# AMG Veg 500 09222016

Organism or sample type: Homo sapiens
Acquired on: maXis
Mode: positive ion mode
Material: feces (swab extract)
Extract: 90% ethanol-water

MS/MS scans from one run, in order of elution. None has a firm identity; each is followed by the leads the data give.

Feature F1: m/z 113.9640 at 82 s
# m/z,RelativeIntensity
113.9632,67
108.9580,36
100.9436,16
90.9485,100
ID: Likely iron adduct ion: FeC2H4NO+. (p = 0.96)

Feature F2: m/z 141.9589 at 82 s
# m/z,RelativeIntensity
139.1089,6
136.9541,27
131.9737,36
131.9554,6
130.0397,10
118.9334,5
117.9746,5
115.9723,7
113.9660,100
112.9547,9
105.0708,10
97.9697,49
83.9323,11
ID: Likely inorganic or metal-containing ion. (p = 0.80)

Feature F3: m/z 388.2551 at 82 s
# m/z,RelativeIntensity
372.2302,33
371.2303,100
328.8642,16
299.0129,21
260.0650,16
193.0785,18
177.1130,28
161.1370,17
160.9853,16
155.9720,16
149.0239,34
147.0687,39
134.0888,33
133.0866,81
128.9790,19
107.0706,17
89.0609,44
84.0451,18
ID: Best ion formula, uncertain: C16H38NO9+.

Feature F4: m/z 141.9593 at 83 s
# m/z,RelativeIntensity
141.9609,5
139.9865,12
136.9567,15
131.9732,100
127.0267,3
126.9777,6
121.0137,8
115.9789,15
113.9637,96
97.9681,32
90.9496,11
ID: Likely inorganic or metal-containing ion. (p = 0.80)

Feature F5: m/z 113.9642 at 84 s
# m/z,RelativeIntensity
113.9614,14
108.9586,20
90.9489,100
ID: Likely iron adduct ion: FeC2H4NO+. A better scan would help confirm this. (p = 0.94)

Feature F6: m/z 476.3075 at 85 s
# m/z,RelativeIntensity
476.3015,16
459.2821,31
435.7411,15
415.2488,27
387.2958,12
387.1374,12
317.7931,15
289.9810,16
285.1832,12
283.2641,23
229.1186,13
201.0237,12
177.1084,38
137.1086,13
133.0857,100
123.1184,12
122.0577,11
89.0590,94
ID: Likely decaethylene glycol, OCCOCCOCCOCCOCCOCCOCCOCCOCCOCCO (C20H42O11, [M+NH4]+).

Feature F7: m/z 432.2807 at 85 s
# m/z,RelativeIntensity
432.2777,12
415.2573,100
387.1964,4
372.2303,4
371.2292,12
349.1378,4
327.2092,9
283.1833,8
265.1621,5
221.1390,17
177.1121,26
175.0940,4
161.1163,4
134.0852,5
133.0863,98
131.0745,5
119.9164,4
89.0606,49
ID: Fragments with one fitting formula: 133.0863 C6H13O3+, 89.0606 C4H9O2+. Commonly read as 133.0863 (polyethylene glycol unit), 89.0606 (polyethylene glycol unit), though other structures fit.

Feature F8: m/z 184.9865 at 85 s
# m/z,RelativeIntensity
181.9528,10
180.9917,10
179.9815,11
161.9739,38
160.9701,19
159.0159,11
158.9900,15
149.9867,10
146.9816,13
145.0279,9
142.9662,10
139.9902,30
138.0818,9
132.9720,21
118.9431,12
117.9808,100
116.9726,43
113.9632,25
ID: Likely inorganic or metal-containing ion. (p = 0.65)

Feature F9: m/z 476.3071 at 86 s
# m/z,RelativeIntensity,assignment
476.3084,13,precursor
459.2813,70,C20H43O11+ (NH3 lost)
442.8036,11,
415.2543,11,C18H39O10+ (C2H7NO lost)
410.9320,10,
371.2400,10,
353.8482,10,
295.1162,10,
290.0992,11,
231.1637,9,
221.1382,14,C10H21O5+
200.8690,10,
177.1221,10,
157.0079,10,
154.9936,9,
133.0863,100,C6H13O3+
117.0926,11,
89.0581,90,
ID: Likely decaethylene glycol, OCCOCCOCCOCCOCCOCCOCCOCCOCCOCCO (C20H42O11, [M+NH4]+). (p = 0.83).
Candidates for C20H42O11 [M+NH4]+, with the chance of each: 83% decaethylene glycol, OCCOCCOCCOCCOCCOCCOCCOCCOCCOCCO; 17% other

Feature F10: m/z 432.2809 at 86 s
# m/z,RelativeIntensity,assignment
416.2575,8,
415.2534,66,C18H39O10+ (NH3 lost)
347.9793,6,
347.0081,5,
340.1595,6,
331.4040,5,
327.1513,5,
319.1167,6,
289.9143,5,
288.9941,5,
252.1105,5,
221.1357,8,
177.1129,31,C8H17O4+
176.9441,5,
175.0970,5,C8H15O4+
167.9998,5,
133.0869,92,C6H13O3+
89.0587,100,
ID: Best ion formula, uncertain: C18H42NO10+. This spectrum alone may not be enough to confirm it. (p = 0.64).
Candidates for C18H38O10 [M+NH4]+, with the chance of each: 41% Nonaethylene glycol, OCCOCCOCCOCCOCCOCCOCCOCCOCCO; 59% other

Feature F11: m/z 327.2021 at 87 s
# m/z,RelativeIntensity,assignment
327.2002,20,precursor
303.2850,6,
285.2748,10,
283.1761,11,C12H27O7+ (C2H4O lost)
246.8573,4,
239.1466,4,
228.9245,4,
226.8945,7,
221.1383,11,C10H21O5+
177.1110,31,
175.0962,4,C8H15O4+
165.0574,4,
164.0704,5,
151.0962,4,C6H15O4+
134.0899,10,
133.0860,75,C6H13O3+
126.0907,9,
89.0595,100,C4H9O2+
ID: Best structure, with high confidence: heptaethylene glycol, OCCOCCOCCOCCOCCOCCOCCO (C14H30O8, [M+H]+). A better scan would help confirm this. (p = 0.91).
Candidates for C14H30O8 [M+H]+, with the chance of each: 91% heptaethylene glycol, OCCOCCOCCOCCOCCOCCOCCO; 9% other

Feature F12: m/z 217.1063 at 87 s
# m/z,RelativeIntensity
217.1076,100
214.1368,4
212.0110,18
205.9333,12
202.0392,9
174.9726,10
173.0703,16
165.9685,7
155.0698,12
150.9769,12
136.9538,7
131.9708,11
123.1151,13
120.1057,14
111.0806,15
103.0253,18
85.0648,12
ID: Neutral losses: C5H8O4 to 85.0648. Fragments with one fitting formula: 111.0806 C7H11O+, 85.0648 C5H9O+.

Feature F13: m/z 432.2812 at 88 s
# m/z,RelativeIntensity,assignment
417.2769,8,
416.2591,13,
415.2523,76,
413.6735,10,
393.0690,8,
388.8131,10,
322.0333,11,
318.0216,9,
283.1506,8,
244.0901,8,
221.1392,22,C10H21O5+
205.0189,8,C3H9O10+
177.1100,25,
177.0846,10,
133.0854,88,C6H13O3+
95.0861,7,C7H11+
93.0690,11,
89.0598,100,C4H9O2+
ID: Best ion formula, uncertain: C18H42NO10+. (p = 0.61)

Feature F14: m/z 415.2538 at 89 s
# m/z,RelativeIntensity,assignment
398.1841,9,
390.7928,9,
387.2009,9,
351.1257,16,
336.3678,9,
330.0924,10,
270.1554,13,
221.1351,11,
220.7887,8,
185.0795,8,
177.1133,31,C8H17O4+
135.1251,10,
134.0853,8,
133.0855,86,C6H13O3+
131.0659,12,
90.0632,10,
89.0599,100,C4H9O2+
87.0443,8,C4H7O2+
ID: Best ion formula, uncertain: C18H39O10+. Likely class: Organooxygen compounds. May be an in-source fragment. (p = 0.68)

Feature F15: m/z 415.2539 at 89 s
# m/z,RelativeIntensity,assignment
415.2523,14,precursor
411.3189,4,
391.9232,3,
372.7329,5,
354.9949,4,
317.0898,4,
293.1149,4,
221.1396,9,C10H21O5+
220.0125,4,
219.8824,4,
177.1134,36,C8H17O4+
134.0889,4,
133.0873,57,
120.0624,4,
107.0708,6,C4H11O3+
90.0620,11,
89.0598,100,C4H9O2+
87.0449,8,C4H7O2+
ID: Likely Nonaethylene glycol, OCCOCCOCCOCCOCCOCCOCCOCCOCCO (C18H38O10, [M+H]+). A better scan would help confirm this. (p = 0.77).
Candidates for C18H38O10 [M+H]+, with the chance of each: 77% Nonaethylene glycol, OCCOCCOCCOCCOCCOCCOCCOCCOCCO; 23% other

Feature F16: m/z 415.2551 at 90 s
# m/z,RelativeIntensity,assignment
415.2540,13,precursor
413.2014,6,
387.1422,5,
385.9710,4,
371.2419,5,
353.2260,6,
351.1425,6,
327.2032,10,C14H31O8+ (C4H8O2 lost)
299.0616,5,
239.1530,6,
221.1349,6,
217.0372,4,
197.0435,5,
177.1165,5,
134.0892,12,
133.0869,89,C6H13O3+
91.0730,4,
89.0599,100,C4H9O2+
ID: Likely Nonaethylene glycol, OCCOCCOCCOCCOCCOCCOCCOCCOCCO (C18H38O10, [M+H]+). A better scan would help confirm this. (p = 0.77).
Candidates for C18H38O10 [M+H]+, with the chance of each: 77% Nonaethylene glycol, OCCOCCOCCOCCOCCOCCOCCOCCOCCO; 23% other

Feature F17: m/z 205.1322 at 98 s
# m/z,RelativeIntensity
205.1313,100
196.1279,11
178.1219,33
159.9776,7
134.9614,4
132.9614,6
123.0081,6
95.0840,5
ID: Best ion formula, uncertain: C10H18N2NaO+. A better scan would help confirm this.

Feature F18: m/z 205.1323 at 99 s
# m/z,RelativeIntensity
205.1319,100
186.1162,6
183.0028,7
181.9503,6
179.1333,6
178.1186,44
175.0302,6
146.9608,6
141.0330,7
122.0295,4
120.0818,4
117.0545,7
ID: Best ion formula, uncertain: C10H18N2NaO+. A better scan would help confirm this.

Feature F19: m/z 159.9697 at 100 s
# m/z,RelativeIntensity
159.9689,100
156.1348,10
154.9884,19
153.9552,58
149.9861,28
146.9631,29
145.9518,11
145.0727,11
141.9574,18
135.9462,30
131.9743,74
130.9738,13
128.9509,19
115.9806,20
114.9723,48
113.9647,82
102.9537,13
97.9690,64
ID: Likely inorganic or metal-containing ion. (p = 0.80)

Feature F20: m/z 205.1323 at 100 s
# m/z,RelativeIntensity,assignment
205.1323,100,precursor
196.1277,9,
178.1209,42,C9H17NNaO+ (HCN lost)
167.8524,7,
166.0672,4,
154.1877,3,
154.0312,5,
142.9645,8,
138.9822,6,
136.0665,4,
127.9755,3,
118.0523,4,
ID: Best ion formula, uncertain: C10H18N2NaO+. A better scan would help confirm this. (p = 0.89)

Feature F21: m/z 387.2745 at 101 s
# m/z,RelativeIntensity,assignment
387.2752,4,precursor
372.2300,4,
371.2273,11,
369.3561,3,
345.4036,3,
255.2866,3,
246.1752,3,
241.2019,3,
235.1186,3,
206.1336,8,
205.1319,100,C10H18N2NaO+
196.1277,3,
178.1221,4,
177.1145,13,
134.0894,3,
134.0375,3,
133.0899,10,
109.0615,3,
ID: Best ion formula, uncertain: C20H36N4NaO2+. A better scan would help confirm this. (p = 0.76)

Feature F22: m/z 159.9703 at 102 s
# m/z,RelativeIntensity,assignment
159.9704,44,precursor
154.9636,6,
153.9585,14,
150.9849,8,
146.9569,9,
141.9600,40,C4NO3S+ (H2O lost)
136.9541,21,
133.0627,7,
132.9771,7,
131.9762,21,C3H2NO3S+ (CO lost)
129.9758,10,
117.9351,10,
115.9816,16,
114.9781,8,
113.9639,100,C3NO2S+ (CH2O2 lost)
97.9700,25,C3NOS+ (CH2O3 lost)
92.9549,6,
85.0286,9,
ID: Best ion formula, uncertain: C4H2NO4S+. (p = 0.88)

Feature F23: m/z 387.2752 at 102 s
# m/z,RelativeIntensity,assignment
371.2298,15,
327.2055,3,
246.1599,2,
206.1373,12,
205.1326,100,C10H18N2NaO+
178.1184,4,
177.1162,2,
133.0876,15,
129.0571,2,
127.1113,2,
103.0406,3,
89.0602,12,
ID: Best ion formula, uncertain: C20H36N4NaO2+. A better scan would help confirm this. (p = 0.63)

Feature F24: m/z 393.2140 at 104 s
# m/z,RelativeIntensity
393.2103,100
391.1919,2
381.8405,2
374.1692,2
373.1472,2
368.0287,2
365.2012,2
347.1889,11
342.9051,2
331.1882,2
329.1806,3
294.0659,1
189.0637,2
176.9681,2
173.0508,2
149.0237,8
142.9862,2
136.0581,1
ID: Not annotated.

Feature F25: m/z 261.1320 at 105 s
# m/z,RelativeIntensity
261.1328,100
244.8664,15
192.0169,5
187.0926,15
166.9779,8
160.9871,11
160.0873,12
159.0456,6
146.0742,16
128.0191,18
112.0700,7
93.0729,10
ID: Best ion formula, uncertain: C10H22NaO6+. This ion alone may not settle the call.
